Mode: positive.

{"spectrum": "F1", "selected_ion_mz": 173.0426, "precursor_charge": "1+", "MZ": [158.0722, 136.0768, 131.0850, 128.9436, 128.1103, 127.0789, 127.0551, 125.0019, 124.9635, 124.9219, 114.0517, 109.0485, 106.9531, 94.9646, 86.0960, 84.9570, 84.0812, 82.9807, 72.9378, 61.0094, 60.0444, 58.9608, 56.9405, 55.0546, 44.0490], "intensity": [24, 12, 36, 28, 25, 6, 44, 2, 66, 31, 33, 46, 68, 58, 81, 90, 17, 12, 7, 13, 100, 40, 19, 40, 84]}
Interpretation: Fragments with one fitting formula: 127.0551 C10H7+, 109.0485 C3H9O4+. No formula scored well. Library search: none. Retention 193 s.

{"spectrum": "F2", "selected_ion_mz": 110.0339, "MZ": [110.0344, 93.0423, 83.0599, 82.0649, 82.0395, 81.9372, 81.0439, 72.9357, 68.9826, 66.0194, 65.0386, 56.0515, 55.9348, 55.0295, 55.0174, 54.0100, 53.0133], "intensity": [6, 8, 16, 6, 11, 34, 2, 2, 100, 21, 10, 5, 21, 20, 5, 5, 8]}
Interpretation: Precursor loses CO to 82.0395. Fragments with one fitting formula: 55.0295 C2H3N2+, 53.0133 C2HN2+. No formula scored well. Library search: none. Retention 194 s.

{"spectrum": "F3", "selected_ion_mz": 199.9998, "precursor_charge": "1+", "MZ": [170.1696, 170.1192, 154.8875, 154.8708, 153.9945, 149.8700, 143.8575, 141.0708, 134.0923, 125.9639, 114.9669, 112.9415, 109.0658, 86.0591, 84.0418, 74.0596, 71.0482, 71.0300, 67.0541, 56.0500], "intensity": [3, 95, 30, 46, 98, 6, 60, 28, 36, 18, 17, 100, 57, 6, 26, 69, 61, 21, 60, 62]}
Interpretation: Precursor loses CH2O2 to 153.9945. No formula scored well. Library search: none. Retention 196 s.

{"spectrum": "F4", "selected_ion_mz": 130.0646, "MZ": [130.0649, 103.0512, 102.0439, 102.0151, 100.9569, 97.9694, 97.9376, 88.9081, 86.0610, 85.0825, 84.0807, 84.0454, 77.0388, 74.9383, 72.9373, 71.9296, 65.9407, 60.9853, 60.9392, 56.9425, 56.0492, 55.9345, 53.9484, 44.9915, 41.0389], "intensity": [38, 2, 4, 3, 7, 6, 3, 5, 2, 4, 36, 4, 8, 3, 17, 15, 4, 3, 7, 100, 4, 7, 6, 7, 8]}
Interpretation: Fragments with one fitting formula: 77.0388 C6H5+, 41.0389 C3H5+. No formula scored well. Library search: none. Retention 197 s.

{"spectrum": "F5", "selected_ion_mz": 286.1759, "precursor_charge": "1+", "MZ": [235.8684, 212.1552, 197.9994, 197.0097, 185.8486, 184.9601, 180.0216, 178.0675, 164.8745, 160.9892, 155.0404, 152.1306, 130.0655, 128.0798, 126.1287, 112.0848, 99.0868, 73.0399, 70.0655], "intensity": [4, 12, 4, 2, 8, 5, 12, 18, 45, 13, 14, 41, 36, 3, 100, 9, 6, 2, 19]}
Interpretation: Fragments with one fitting formula: 126.1287 C8H16N+, 70.0655 C4H8N+. No formula scored well. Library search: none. Retention 197 s.

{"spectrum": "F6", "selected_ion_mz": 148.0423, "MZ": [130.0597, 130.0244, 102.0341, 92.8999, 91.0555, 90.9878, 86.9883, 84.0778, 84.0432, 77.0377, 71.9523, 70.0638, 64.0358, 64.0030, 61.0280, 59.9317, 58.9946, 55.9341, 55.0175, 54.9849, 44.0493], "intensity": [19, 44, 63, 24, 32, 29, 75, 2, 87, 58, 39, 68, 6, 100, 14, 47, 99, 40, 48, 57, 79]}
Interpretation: Best ion formula, uncertain: C5H10NO2S+. Retention 199 s.

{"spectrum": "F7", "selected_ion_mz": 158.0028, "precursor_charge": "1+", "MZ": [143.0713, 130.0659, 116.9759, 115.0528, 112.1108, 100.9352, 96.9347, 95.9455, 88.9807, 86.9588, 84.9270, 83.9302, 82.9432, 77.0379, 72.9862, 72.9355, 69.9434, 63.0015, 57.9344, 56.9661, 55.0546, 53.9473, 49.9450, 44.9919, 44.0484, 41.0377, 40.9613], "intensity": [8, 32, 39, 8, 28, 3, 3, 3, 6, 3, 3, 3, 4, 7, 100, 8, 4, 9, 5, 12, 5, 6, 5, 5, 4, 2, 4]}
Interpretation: No formula scored well. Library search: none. Retention 199 s.

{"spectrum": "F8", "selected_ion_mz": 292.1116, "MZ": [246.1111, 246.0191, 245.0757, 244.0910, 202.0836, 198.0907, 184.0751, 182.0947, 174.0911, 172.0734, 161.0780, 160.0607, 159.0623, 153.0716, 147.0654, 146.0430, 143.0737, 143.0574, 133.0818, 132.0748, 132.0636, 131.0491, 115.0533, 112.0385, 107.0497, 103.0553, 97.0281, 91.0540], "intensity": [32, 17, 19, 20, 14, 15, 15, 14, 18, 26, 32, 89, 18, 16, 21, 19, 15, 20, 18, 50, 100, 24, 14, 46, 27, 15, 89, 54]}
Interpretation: Fragments with one fitting formula: 107.0497 C7H7O+, 103.0553 C8H7+, 91.0540 C7H7+. No formula scored well. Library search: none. Retention 202 s.

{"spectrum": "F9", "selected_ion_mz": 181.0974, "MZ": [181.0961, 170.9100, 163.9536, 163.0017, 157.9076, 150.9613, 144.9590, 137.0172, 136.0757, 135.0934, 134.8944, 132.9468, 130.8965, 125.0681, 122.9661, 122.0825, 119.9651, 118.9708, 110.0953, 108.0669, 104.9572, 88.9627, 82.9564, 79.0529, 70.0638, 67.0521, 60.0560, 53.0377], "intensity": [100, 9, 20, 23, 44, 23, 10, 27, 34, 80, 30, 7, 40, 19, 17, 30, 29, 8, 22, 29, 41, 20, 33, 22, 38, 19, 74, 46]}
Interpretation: Best ion formula, uncertain: C9H13N2O2+. Retention 203 s.

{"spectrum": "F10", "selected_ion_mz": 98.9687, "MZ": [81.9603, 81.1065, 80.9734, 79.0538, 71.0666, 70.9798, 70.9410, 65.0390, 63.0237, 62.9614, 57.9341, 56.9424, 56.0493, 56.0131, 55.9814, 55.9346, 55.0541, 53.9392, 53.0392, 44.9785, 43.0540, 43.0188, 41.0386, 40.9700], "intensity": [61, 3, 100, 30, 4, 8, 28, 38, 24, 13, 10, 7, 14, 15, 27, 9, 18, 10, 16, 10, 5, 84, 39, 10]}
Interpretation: No formula scored well. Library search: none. Retention 204 s.

{"spectrum": "F11", "selected_ion_mz": 162.1125, "precursor_charge": "1+", "MZ": [162.1086, 144.0521, 134.0609, 133.0834, 130.9068, 120.0419, 116.0471, 106.0643, 103.0383, 102.9423, 100.1108, 88.0213, 85.0290, 79.0524, 73.0102, 72.0802, 70.0634, 60.9314, 60.0810, 58.9958, 58.0651, 58.0276, 57.0343, 56.0494, 46.9955, 45.0571, 43.0544, 43.0181], "intensity": [34, 4, 20, 5, 5, 23, 20, 9, 32, 9, 10, 6, 34, 11, 19, 7, 12, 11, 12, 100, 67, 14, 11, 14, 17, 8, 16, 65], "label": ["", "", "", "", "", "", "", "", "C4H7O3+ (C3H9N lost)", "", "C6H14N+ (CH2O3 lost)", "", "C4H5O2+ (C3H11NO lost)", "", "", "C4H10N+ (C3H6O3 lost)", "", "", "C3H10N+", "", "C3H8N+", "C2H4NO+", "C3H5O+", "C3H6N+", "", "", "C3H7+", "C2H3O+"]}
Interpretation: Composition C7H16NO3+; not identified further. Retention 205 s.

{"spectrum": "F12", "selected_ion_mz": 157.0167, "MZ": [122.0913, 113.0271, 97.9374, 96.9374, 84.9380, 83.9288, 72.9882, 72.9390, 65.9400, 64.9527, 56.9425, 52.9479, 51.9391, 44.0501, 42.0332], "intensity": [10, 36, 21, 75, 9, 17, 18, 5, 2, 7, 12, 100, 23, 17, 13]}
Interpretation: Precursor loses CO2 to 113.0271. Fragments with one fitting formula: 42.0332 C2H4N+. No formula scored well. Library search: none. Retention 210 s.

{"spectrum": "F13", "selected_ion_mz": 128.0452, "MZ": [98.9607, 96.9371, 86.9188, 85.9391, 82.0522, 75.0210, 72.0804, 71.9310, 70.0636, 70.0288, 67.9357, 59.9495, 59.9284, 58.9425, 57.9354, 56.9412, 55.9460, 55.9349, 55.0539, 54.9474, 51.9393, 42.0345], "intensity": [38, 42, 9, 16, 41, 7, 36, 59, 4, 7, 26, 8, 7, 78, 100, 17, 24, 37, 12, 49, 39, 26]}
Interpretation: Fragments with one fitting formula: 70.0288 C3H4NO+, 55.0539 C4H7+, 42.0345 C2H4N+. No formula scored well. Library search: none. Retention 211 s.

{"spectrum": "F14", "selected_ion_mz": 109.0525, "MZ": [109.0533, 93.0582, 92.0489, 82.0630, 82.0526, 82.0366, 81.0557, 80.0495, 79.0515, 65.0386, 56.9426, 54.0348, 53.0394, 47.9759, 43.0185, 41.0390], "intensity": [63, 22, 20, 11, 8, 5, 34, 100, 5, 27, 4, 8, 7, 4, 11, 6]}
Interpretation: Fragments with one fitting formula: 92.0489 C6H6N+, 80.0495 C5H6N+, 65.0386 C5H5+, 54.0348 C3H4N+, 53.0394 C4H5+, 43.0185 C2H3O+, 41.0390 C3H5+. No formula scored well. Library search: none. Retention 212 s.

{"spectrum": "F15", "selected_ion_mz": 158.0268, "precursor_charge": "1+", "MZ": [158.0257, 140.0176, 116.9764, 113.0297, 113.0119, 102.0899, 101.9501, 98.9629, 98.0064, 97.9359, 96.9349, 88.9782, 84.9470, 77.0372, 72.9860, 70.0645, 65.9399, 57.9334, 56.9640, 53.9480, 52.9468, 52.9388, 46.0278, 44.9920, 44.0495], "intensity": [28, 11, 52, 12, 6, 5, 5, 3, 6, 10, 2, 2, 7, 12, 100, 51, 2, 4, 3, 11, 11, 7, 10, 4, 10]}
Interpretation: Best ion formula, uncertain: C6H8NO2S+. This spectrum alone may not be enough to confirm it. Some main peaks are unassigned, so the spectrum may be mixed. Retention 212 s.

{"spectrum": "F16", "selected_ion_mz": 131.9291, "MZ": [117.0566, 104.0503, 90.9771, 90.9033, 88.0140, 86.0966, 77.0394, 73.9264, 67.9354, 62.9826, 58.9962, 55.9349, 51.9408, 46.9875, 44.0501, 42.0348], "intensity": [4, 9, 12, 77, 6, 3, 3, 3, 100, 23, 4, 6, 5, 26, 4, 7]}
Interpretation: Reads as inorganic or metal-containing ion. Retention 216 s.

{"spectrum": "F17", "selected_ion_mz": 184.0963, "MZ": [124.1136, 124.0754, 99.9478, 98.9457, 95.0864, 95.0480, 91.0537], "intensity": [3, 100, 59, 29, 27, 23, 24], "label": ["", "C7H10NO+ (C2H4O2 lost)", "", "", "C7H11+ (C2H3NO3 lost)", "C6H7O+ (C3H7NO2 lost)", "C7H7+ (C2H7NO3 lost)"]}
Interpretation: Best ion formula, uncertain: C9H14NO3+. Retention 217 s.
Candidates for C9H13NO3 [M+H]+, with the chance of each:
  0.10 methyl 3-oxo-2-azabicyclo[2.2.2]octane-1-carboxylate, COC(=O)C12CCC(CC1)C(=O)N2
  0.90 none of these

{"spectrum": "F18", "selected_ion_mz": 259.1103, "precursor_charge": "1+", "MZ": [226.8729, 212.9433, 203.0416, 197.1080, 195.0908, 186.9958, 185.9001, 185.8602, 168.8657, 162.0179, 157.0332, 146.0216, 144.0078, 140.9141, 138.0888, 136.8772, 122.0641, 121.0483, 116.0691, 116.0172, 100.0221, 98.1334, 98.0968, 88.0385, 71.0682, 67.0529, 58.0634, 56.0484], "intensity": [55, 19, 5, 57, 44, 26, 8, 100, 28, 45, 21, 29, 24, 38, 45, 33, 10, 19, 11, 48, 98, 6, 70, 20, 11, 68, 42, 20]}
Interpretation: Fragments with one fitting formula: 98.0968 C6H12N+, 88.0385 C3H6NO2+, 56.0484 C3H6N+. No formula scored well. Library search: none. Retention 219 s.

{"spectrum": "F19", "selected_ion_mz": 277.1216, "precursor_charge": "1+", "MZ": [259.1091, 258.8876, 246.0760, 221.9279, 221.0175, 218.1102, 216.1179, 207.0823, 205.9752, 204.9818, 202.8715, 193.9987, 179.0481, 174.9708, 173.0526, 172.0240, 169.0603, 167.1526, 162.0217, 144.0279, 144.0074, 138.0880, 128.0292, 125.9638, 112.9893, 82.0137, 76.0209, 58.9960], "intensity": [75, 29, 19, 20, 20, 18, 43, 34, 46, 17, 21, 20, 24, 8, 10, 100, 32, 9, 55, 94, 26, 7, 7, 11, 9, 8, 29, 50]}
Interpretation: Best ion formula, uncertain: C11H21N2O4S+. Retention 220 s.

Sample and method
Sample origin: Homo sapiens
Instrument: 6545 Q-TOF LC/MS
Method: reversed-phase LC
Dose: 5 uL injection
Project: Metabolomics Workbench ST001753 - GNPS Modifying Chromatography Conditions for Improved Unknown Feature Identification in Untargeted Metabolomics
